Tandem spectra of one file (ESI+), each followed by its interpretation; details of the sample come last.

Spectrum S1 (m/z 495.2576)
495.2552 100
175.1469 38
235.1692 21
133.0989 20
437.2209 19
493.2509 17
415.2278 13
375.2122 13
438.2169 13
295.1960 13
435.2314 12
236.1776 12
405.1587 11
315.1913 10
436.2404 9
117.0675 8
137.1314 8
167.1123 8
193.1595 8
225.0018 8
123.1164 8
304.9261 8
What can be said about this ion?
Best ion formula, uncertain: C24H40NaO9+. This scan alone may not settle the call. Confidence 0.79. Retention time: 326 s.
Annotated peaks: 123.1164 C9H15+; 137.1314 C10H17+; 175.1469 C13H19+; 193.1595 C13H21O+; 225.0018 C9H5O7+; 235.1692 C15H23O2+; 236.1776 C15H24O2+•; 315.1913 C18H28NaO3+; 375.2122 C20H32NaO5+; 415.2278 C19H36NaO8+ (C5H4O lost); 435.2314 C22H36NaO7+ (C2H4O2 lost); 436.2404 C22H37NaO7+•

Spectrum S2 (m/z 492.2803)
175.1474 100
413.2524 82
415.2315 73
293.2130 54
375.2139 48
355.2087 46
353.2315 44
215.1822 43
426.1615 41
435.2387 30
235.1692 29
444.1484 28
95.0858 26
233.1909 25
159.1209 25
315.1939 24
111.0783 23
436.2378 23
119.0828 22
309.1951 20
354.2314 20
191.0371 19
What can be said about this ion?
The ion is C23H42NO10+. This scan alone may not settle the call. Confidence 0.92. Retention time: 327 s.
Annotated peaks: 95.0858 C7H11+; 175.1474 C13H19+; 233.1909 C16H25O+; 235.1692 C15H23O2+; 293.2130 C21H27N+•; 315.1939 C20H27O3+; 353.2315 C20H33O5+; 355.2087 C19H31O6+; 375.2139 C22H31O5+; 413.2524 C22H37O7+ (CH5NO3 lost); 415.2315 C21H35O8+ (C2H7NO2 lost)

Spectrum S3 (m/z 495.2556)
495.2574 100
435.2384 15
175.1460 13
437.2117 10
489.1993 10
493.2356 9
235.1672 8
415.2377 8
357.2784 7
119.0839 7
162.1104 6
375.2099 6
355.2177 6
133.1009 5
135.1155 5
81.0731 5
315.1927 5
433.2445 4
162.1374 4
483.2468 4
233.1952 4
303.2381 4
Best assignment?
Best ion formula, uncertain: C24H40NaO9+. Retention time: 327 s.

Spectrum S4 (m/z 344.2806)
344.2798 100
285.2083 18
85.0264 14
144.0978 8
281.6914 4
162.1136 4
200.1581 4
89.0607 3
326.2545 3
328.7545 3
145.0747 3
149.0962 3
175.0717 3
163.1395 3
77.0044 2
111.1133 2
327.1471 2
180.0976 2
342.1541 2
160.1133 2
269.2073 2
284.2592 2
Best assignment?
The ion is C19H38NO4+. Retention time: 327 s.

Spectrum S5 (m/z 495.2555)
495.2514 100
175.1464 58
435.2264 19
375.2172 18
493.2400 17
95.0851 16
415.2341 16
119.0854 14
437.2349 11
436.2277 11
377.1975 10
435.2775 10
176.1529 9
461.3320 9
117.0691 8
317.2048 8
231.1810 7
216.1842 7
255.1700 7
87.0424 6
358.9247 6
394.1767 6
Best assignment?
Best ion formula, uncertain: C24H40NaO9+. This scan alone may not settle the call. Confidence 0.75. Retention time: 328 s.
Annotated peaks: 95.0851 C7H11+; 117.0691 C9H9+; 119.0854 C9H11+; 255.1700 C16H24NaO+; 375.2172 C22H31O5+; 377.1975 C21H29O6+; 415.2341 C21H35O8+ (C3H5NaO lost); 495.2514 C24H40NaO9+ (precursor)

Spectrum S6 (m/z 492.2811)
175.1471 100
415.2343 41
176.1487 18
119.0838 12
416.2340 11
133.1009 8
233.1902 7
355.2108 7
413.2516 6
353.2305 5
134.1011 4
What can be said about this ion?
Likely formula C23H38O10 ([M+NH4]+, ion C23H42NO10+). Class: Carboxylic acids and derivatives. Confidence 0.84. Retention time: 330 s.
Annotated peaks: 133.1009 C10H13+; 175.1471 C13H19+; 233.1902 C16H25O+; 353.2305 C20H33O5+; 355.2108 C19H31O6+; 413.2516 C22H37O7+ (CH5NO3 lost); 415.2343 C21H35O8+ (C2H7NO2 lost)
Chance of each structure for C23H38O10 [M+NH4]+: (4,6,7,9-tetraacetyloxy-5-propyldecan-2-yl) acetate, CCCC(C(CC(C)OC(C)=O)OC(C)=O)C(OC(C)=O)C(CC(C)OC(C)=O)OC(C)=O (0.09); CCCC(CC(CC(CC(CC(C)OC(C)=O)OC(C)=O)OC(C)=O)OC(C)=O)OC(C)=O (in silico) (0.05); none of these (0.86)

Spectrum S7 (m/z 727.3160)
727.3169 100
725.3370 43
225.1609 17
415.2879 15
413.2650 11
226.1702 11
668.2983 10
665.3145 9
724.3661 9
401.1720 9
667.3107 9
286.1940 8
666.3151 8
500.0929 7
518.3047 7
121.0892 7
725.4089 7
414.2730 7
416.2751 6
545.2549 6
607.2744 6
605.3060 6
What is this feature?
Best ion formula, uncertain: C33H52NaO16+. Another ion of the same compound would help confirm this. Retention time: 330 s.

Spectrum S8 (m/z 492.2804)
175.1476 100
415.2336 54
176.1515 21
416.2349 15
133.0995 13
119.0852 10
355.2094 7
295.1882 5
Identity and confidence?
Likely formula C23H38O10 ([M+NH4]+, ion C23H42NO10+). Confidence 0.85. Retention time: 331 s.
Annotated peaks: 119.0852 C9H11+; 175.1476 C13H19+; 295.1882 C17H27O4+; 355.2094 C19H31O6+; 415.2336 C21H35O8+ (C2H7NO2 lost)
Chance of each structure for C23H38O10 [M+NH4]+: (4,6,7,9-tetraacetyloxy-5-propyldecan-2-yl) acetate, CCCC(C(CC(C)OC(C)=O)OC(C)=O)C(OC(C)=O)C(CC(C)OC(C)=O)OC(C)=O (0.09); CCCC(CC(CC(CC(CC(C)OC(C)=O)OC(C)=O)OC(C)=O)OC(C)=O)OC(C)=O (in silico) (0.05); none of these (0.86)

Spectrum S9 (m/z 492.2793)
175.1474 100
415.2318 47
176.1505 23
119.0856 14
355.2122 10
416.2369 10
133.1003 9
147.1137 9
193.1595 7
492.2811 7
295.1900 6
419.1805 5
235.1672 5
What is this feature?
Likely formula C23H38O10 ([M+NH4]+, ion C23H42NO10+). Class: Carboxylic acids and derivatives. Confidence 0.84. Retention time: 332 s.
Annotated peaks: 119.0856 C9H11+; 133.1003 C10H13+; 175.1474 C13H19+; 193.1595 C13H21O+; 235.1672 C15H23O2+; 295.1900 C17H27O4+; 355.2122 C19H31O6+; 415.2318 C21H35O8+ (C2H7NO2 lost); 492.2811 C23H42NO10+ (precursor)
Chance of each structure for C23H38O10 [M+NH4]+: (4,6,7,9-tetraacetyloxy-5-propyldecan-2-yl) acetate, CCCC(C(CC(C)OC(C)=O)OC(C)=O)C(OC(C)=O)C(CC(C)OC(C)=O)OC(C)=O (0.09); CCCC(CC(CC(CC(CC(C)OC(C)=O)OC(C)=O)OC(C)=O)OC(C)=O)OC(C)=O (in silico) (0.05); none of these (0.86)

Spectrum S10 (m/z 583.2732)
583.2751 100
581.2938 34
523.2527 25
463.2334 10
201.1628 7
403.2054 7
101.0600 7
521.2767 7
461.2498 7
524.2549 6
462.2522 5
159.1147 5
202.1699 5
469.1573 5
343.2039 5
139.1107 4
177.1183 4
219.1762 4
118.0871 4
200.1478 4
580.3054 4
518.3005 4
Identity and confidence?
Best ion formula, uncertain: C27H44NaO12+. This scan alone may not settle the call. Retention time: 333 s.

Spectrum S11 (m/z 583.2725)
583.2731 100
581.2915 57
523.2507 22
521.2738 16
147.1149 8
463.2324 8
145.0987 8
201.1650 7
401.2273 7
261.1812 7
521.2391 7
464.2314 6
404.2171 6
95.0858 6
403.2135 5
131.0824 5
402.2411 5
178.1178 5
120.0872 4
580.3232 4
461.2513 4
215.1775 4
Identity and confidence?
Best ion formula, uncertain: C27H44NaO12+. Confidence 0.58. Retention time: 333 s.
Annotated peaks: 95.0858 C7H11+; 261.1812 C15H26NaO2+; 401.2273 C22H34NaO5+; 404.2171 C21H33NaO6+•; 521.2738 C26H42NaO9+ (CH2O3 lost); 523.2507 C25H40NaO10+ (C2H4O2 lost); 583.2731 C27H44NaO12+ (precursor)

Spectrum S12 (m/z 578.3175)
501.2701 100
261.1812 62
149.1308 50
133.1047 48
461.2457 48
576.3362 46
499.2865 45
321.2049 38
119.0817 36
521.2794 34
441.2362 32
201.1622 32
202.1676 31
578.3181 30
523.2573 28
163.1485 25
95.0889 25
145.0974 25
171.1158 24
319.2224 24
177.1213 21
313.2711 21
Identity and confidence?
Best ion formula, uncertain: C27H48NO12+. This scan alone may not settle the call. Confidence 0.79. Retention time: 334 s.
Annotated peaks: 163.1485 C12H19+; 171.1158 C13H15+; 201.1622 C15H21+; 313.2711 C19H37O3+; 321.2049 C19H29O4+; 441.2362 C22H35NO8+•; 499.2865 C26H43O9+ (CH5NO3 lost); 501.2701 C25H41O10+ (C2H7NO2 lost); 521.2794 C24H43NO11+•; 578.3181 C27H48NO12+ (precursor)

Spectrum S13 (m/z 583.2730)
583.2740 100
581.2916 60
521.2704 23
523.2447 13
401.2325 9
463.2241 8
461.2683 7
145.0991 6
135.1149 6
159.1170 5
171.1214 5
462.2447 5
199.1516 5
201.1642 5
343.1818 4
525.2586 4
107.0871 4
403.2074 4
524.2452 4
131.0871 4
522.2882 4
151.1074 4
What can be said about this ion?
Best ion formula, uncertain: C27H44NaO12+. This scan alone may not settle the call. Retention time: 334 s.

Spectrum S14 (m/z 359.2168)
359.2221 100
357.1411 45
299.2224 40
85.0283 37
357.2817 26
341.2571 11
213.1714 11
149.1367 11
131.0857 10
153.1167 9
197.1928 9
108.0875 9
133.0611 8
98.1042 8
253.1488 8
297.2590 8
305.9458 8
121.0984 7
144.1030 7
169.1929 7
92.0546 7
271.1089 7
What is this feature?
Small ions: 131.0857 C10H11+, 85.0283 C4H5O2+. Retention time: 334 s.

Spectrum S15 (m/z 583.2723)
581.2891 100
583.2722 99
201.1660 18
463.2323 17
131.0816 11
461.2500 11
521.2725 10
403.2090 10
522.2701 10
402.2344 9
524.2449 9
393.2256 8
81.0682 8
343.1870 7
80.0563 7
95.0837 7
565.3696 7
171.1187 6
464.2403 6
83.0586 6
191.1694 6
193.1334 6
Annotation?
Best ion formula, uncertain: C27H44NaO12+. Retention time: 335 s.

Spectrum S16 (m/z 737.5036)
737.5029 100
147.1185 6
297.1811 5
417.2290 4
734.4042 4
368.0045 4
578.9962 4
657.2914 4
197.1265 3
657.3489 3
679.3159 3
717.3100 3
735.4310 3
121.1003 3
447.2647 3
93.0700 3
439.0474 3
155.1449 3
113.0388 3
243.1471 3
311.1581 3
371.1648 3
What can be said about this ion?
Best ion formula, uncertain: C36H74NaO13+. Another ion of the same compound would help confirm this. Retention time: 336 s.

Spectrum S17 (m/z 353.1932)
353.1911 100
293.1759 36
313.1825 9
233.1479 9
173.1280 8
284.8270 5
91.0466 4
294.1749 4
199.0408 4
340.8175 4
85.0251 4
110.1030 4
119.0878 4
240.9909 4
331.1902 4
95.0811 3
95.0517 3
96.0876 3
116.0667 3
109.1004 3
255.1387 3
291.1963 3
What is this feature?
Best ion formula, uncertain: C17H30NaO6+. Retention time: 337 s.

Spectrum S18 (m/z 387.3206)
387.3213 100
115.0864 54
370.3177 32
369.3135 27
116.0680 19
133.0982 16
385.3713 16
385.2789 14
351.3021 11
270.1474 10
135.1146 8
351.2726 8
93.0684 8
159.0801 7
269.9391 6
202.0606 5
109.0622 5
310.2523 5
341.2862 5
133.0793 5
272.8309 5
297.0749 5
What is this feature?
Best ion formula, uncertain: C21H43N2O4+. This scan alone may not settle the call. Retention time: 337 s.

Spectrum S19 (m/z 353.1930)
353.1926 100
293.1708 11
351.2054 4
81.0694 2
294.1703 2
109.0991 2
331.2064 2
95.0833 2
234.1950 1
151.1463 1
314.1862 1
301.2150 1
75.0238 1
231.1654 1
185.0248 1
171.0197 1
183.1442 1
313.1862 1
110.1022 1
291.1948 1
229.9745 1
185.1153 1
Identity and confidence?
Best ion formula, uncertain: C17H30NaO6+. Confidence 0.88. Retention time: 338 s.
Annotated peaks: 81.0694 C6H9+; 185.1153 C8H18NaO3+; 293.1708 C15H26NaO4+ (C2H4O2 lost); 353.1926 C17H30NaO6+ (precursor)

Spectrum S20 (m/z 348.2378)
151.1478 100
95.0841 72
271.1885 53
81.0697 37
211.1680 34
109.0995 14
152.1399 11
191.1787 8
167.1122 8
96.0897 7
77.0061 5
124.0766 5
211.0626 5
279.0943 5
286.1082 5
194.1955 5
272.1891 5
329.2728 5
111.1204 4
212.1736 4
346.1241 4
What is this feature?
Likely formula C17H30O6 ([M+NH4]+, ion C17H34NO6+). This scan alone may not settle the call. Confidence 0.93. Retention time: 338 s.
Annotated peaks: 81.0697 C6H9+; 151.1478 C11H19+; 191.1787 C14H23+; 211.1680 C13H23O2+; 271.1885 C15H27O4+ (C2H7NO2 lost)

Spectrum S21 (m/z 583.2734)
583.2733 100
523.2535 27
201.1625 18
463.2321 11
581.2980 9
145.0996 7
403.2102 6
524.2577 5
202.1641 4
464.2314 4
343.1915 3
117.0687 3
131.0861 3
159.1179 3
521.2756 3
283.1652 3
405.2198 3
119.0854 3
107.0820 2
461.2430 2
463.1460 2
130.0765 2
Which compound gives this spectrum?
Likely formula C27H44O12 ([M+Na]+, ion C27H44NaO12+). Confidence 0.72. Retention time: 340 s.
Annotated peaks: 117.0687 C9H9+; 119.0854 C9H11+; 131.0861 C10H11+; 201.1625 C15H21+; 283.1652 C17H24NaO2+; 403.2102 C21H32NaO6+; 583.2733 C27H44NaO12+ (precursor)

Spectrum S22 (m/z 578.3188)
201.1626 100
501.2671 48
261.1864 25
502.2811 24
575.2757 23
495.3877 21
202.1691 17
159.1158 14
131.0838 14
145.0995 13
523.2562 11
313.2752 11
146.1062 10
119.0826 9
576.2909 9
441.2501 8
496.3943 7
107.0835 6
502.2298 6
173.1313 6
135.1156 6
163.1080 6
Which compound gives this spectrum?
Best ion formula, uncertain: C27H48NO12+. This scan alone may not settle the call. Confidence 0.81. Retention time: 340 s.
Annotated peaks: 135.1156 C10H15+; 159.1158 C12H15+; 173.1313 C13H17+; 201.1626 C15H21+; 501.2671 C25H41O10+ (C2H7NO2 lost)

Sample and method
Organism: Homo sapiens
MS platform: maXis
Study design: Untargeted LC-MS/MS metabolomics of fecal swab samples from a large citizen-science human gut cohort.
Material: feces
Extract: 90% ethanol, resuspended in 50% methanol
Clinical group: unhealthy (not otherwise specified)
Study: AmericanGut3K dataset
